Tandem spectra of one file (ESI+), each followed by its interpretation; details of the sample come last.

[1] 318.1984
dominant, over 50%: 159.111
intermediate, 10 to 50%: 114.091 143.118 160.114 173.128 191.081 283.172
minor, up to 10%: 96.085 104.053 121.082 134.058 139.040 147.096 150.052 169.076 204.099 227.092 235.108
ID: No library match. Formula: undetermined. RT = 2.4 min

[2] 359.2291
dominant, over 50%: 183.112 [C9H15N2O2+] 197.128 [C10H17N2O2+]
intermediate, 10 to 50%: 101.074 110.071 [C5H8N3+] 116.071 [C5H10NO2+] 129.068 132.085 138.092 [C8H12NO+] 176.075 182.126 196.147 214.153 [C10H20N3O2+] 215.089 215.141 216.124 [C10H18NO4+] 243.140 317.195 357.203
ID: Tentative composition C16H31N4O5+. This spectrum alone may not be enough to confirm it. RT = 2.3 min

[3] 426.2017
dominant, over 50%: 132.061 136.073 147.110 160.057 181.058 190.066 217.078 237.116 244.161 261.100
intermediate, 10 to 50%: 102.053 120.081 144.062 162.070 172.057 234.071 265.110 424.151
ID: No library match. Formula: undetermined. By mass alone: 120.081 C8H10N+. Commonly read as 120.081 (phenylalanine immonium), though other structures fit. RT = 2.7 min

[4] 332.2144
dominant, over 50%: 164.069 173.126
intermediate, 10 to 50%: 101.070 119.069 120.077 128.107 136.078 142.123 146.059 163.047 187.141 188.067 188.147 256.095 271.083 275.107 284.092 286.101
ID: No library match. Formula: undetermined. By mass alone: 119.069 C5H11O3+, 101.070 C4H9N2O+. RT = 2.4 min

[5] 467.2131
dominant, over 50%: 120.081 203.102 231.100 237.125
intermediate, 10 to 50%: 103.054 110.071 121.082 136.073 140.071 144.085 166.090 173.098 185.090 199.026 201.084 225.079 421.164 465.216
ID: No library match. Formula: undetermined. By mass alone: 120.081 C8H10N+, 103.054 C8H7+. Commonly read as 120.081 (phenylalanine immonium), though other structures fit. RT = 2.1 min

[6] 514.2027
dominant, over 50%: 160.059 [C6H10NO4+] 280.118 [C14H18NO5+]
intermediate, 10 to 50%: 91.055 [C7H7+] 132.065 [C5H10NO3+] 161.063 195.109 203.103 [C8H15N2O4+] 223.146 [C17H19+] 236.084 243.143 249.066 [C15H9N2O2+] 254.115 [C16H16NO2+] 261.107 [C10H17N2O6+] 272.102 [C14H14N3O3+] 281.115 295.168 [C20H23O2+] 300.094 [C9H18NO10+] 406.156
ID: Likely formula C22H31N3O11 ([M+H]+, ion C22H32N3O11+). Class: Carboxylic acids and derivatives. RT = 2.1 min.
Candidates for C22H31N3O11 [M+H]+, with the chance of each: O=C(O)CN(CCN(CC(=O)O)CC(=O)O)CCN(CC(=O)O)C(COCc1ccccc1)C(=O)O, p=0.46; O=C(O)CN(CCN(CC(=O)O)CC(=O)O)CCN(CC(=O)O)C(CCOc1ccccc1)C(=O)O, p=0.04; COc1ccc(CC(CN(CCN(CC(=O)O)CC(=O)O)CC(=O)O)N(CC(=O)O)CC(=O)O)cc1, p=0.03; something else, p=0.47

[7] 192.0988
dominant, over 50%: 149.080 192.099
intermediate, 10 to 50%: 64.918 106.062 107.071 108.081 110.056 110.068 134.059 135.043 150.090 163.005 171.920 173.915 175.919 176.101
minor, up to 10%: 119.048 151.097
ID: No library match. Formula: undetermined. By mass alone: 108.081 C7H10N+. RT = 2.6 min

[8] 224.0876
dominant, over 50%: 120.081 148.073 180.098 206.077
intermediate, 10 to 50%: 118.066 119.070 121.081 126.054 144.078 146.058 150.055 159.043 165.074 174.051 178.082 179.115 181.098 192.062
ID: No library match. Formula: undetermined. Mass differences fit H2O to 206.077, CH4O to 192.062, CO2 to 180.098, CH2O2 to 178.082. By mass alone: 119.070 C5H11O3+, 118.066 C8H8N+. RT = 2.5 min

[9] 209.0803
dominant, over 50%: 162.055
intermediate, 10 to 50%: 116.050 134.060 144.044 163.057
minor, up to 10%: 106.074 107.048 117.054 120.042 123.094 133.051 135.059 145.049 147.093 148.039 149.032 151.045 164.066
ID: Tentative composition C11H13O4+. This spectrum alone may not be enough to confirm it. Some main peaks are unassigned, so the spectrum may be mixed. RT = 2.3 min

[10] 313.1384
dominant, over 50%: 208.097 [C11H14NO3+]
intermediate, 10 to 50%: 108.046 146.060 [C9H8NO+] 146.098 162.091 [C10H12NO+] 164.106 [C10H14NO+] 176.111 180.103 181.102 190.084 192.099 209.104 217.097 [C12H13N2O2+] 218.084 236.093 [C12H14NO4+] 250.107 [C13H16NO4+] 260.091 [C14H14NO4+] 278.102 [C14H16NO5+]
ID: Tentative composition C14H21N2O6+. RT = 2.2 min

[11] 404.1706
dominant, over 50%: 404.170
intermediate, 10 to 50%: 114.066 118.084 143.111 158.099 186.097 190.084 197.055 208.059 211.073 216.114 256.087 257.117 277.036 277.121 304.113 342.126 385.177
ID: Tentative composition C21H26NO7+. RT = 2.0 min

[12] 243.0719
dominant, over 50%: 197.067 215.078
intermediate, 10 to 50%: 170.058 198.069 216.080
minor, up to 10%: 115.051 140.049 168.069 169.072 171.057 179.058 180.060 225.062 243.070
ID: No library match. Formula candidates: C8H11N4O5+, score 0.83. Top candidate: [M+H]+ of C8H10N4O5. Under C8H11N4O5+: fragments: 225.062 C8H9N4O4+, 215.078 C7H11N4O4+, 197.067 C7H9N4O3+, 169.072 C6H9N4O2+. Mass differences fit CO to 215.078, CH2O2 to 197.067. RT = 2.6 min

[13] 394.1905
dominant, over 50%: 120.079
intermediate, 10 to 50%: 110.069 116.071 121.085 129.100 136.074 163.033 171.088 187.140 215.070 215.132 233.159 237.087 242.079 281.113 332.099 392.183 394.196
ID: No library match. Formula: undetermined. By mass alone: 116.071 C5H10NO2+. RT = 2.7 min

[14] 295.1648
dominant, over 50%: 136.075 [C8H10NO+]
intermediate, 10 to 50%: 91.053 [C7H7+] 119.049 [C8H7O+] 133.077 195.111 [C10H15N2O2+] 295.164 [C15H23N2O4+ (precursor)]
minor, up to 10%: 95.061 [C5H7N2+] 97.076 [C5H9N2+] 101.065 102.055 [C4H8NO2+] 118.064 [C8H8N+] 137.081 139.040 [C7H7O3+] 149.066 178.089 197.128 [C10H17N2O2+] 211.140 260.106
ID: Likely H-Tyr-Leu-OH, CC(C)CC(NC(=O)C(N)Cc1ccc(O)cc1)C(=O)O or a close isomer (C15H22N2O4, [M+H]+). RT = 2.3 min

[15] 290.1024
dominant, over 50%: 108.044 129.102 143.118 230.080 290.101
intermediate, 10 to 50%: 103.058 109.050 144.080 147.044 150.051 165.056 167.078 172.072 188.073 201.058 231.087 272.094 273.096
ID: Tentative composition C15H16NO5+. RT = 2.2 min

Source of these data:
Listed for the study as a whole: Homo sapiens, Rattus norvegicus
Acquired on: maXis
Preparation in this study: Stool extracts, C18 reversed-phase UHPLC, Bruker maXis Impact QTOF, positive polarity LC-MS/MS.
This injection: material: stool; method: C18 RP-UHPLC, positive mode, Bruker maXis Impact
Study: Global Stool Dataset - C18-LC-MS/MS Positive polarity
Tags: Stool
Accession: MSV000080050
